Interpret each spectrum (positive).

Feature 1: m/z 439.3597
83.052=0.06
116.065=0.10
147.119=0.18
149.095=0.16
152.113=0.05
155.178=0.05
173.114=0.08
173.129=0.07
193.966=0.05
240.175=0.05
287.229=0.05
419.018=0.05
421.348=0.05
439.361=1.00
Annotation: Best ion formula, uncertain: C30H47O2+. It comes off at 477 s.

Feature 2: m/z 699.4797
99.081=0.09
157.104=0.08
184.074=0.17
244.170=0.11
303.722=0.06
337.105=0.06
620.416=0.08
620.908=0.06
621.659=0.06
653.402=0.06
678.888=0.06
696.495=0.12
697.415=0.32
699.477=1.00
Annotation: Small ions: 99.081 C6H11O+. It comes off at 473 s.

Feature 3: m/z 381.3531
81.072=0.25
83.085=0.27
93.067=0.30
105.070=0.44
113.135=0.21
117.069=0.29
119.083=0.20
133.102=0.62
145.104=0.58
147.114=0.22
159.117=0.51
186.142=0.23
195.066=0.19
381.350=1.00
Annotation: Small ions: 159.117 C12H15+, 133.102 C10H13+, 105.070 C8H9+. It comes off at 470 s.

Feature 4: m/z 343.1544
79.022=0.06
105.033=0.52 C7H5O+
114.093=0.07
157.080=0.07
159.046=0.05
163.076=1.00 C10H11O2+
164.084=0.12 C10H12O2+•
173.958=0.05
177.112=0.05
177.168=0.06
181.082=0.07
259.061=0.05 C14H11O5+ (loss of C6H12)
323.171=0.05
326.257=0.06
Annotation: [M+H]+ of C20H22O5; a weak lead is Di(propylene glycol) dibenzoate, CC(COCC(C)OC(=O)c1ccccc1)OC(=O)c1ccccc1 or something close to it. A better scan would help confirm this. It comes off at 468 s.
Possible structures for C20H22O5 [M+H]+ (probability): 35% Di(propylene glycol) dibenzoate, CC(COCC(C)OC(=O)c1ccccc1)OC(=O)c1ccccc1 | 16% 2-(2-benzoyloxypropoxy)propyl benzoate, CC(COC(=O)c1ccccc1)OCC(C)OC(=O)c1ccccc1 | 8% 3-(3-benzoyloxypropoxy)propyl benzoate, O=C(OCCCOCCCOC(=O)c1ccccc1)c1ccccc1 | 41% something else

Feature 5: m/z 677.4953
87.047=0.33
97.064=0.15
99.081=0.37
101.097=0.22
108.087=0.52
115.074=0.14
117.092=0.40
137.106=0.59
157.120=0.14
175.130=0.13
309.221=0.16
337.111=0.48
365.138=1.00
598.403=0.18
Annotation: Small ions: 117.092 C6H13O2+, 101.097 C6H13O+, 99.081 C6H11O+. It comes off at 474 s.

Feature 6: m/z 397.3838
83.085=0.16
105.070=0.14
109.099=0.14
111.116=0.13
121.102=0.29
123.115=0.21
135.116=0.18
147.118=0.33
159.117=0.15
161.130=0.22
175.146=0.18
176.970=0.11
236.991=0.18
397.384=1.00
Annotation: Ion formula C29H49+; adduct and structure open. It comes off at 477 s.

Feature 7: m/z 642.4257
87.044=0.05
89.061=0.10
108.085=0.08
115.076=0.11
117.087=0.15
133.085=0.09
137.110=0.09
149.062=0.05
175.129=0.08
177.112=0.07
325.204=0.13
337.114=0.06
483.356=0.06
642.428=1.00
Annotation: Small ions: 115.076 C6H11O2+, 89.061 C4H9O2+, 87.044 C4H7O2+. It comes off at 472 s.

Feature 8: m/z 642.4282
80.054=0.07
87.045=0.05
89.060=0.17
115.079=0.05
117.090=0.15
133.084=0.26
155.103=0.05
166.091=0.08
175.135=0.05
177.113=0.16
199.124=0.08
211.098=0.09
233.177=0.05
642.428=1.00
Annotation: Small ions: 89.060 C4H9O2+, 87.045 C4H7O2+. It comes off at 469 s.

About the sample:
Organism or sample type: Homo sapiens
Mass spectrometer: maXis
Clinical group: vaginal birth
Extract: 90% EtOH
Treatment: antibiotic use within <1 week
Material: stool
Dataset: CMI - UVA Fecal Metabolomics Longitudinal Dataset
